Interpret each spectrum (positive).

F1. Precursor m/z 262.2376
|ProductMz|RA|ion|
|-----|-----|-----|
|81.0701|361|C6H9+|
|83.0857|184|C6H11+|
|95.0856|530|C7H11+|
|106.0863|142|C4H12NO2+|
|109.1013|448|C8H13+|
|181.0861|253||
|199.0963|175||
|209.0808|217||
|209.1171|155||
|226.2167|525|C14H28NO+ loss of 2 H2O|
|227.0918|345||
|227.1270|148||
|244.2273|2308|C14H30NO2+ loss of H2O|
|262.2380|9999|C14H32NO3+ precursor|
Which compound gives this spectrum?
Best ion formula, uncertain: C14H32NO3+. Estimated probability 0.79. tR 3.9 min.

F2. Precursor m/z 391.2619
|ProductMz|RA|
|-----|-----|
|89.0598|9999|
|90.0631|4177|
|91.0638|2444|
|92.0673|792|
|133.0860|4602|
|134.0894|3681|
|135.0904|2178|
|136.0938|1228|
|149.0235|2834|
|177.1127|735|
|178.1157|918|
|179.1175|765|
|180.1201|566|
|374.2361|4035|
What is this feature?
Precursor loses NH3 to 374.2361. Low-mass fragments fit 133.0860 C6H13O3+, 89.0598 C4H9O2+. Commonly read as 133.0860 (polyethylene glycol unit), 89.0598 (polyethylene glycol unit), though other structures fit. tR 3.7 min.

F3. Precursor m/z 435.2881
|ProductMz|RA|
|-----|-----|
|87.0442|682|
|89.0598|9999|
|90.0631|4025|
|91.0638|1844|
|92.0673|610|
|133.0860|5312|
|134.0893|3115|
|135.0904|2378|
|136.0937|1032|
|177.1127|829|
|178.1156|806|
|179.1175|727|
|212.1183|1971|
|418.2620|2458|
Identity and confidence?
Precursor loses NH3 to 418.2620. Low-mass fragments fit 133.0860 C6H13O3+, 89.0598 C4H9O2+, 87.0442 C4H7O2+. Commonly read as 133.0860 (polyethylene glycol unit), 89.0598 (polyethylene glycol unit), though other structures fit. tR 3.9 min.

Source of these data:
Source given for the study: environmental samples
MS platform: Q Exactive
Preparation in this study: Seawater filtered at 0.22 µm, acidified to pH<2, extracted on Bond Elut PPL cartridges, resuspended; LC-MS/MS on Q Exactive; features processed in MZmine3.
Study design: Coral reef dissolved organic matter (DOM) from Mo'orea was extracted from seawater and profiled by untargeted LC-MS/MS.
Setting: coral reef, Mo'orea
Material: seawater DOM (PPL extract)
Method: Q Exactive LC-MS/MS, PPL extract
Project: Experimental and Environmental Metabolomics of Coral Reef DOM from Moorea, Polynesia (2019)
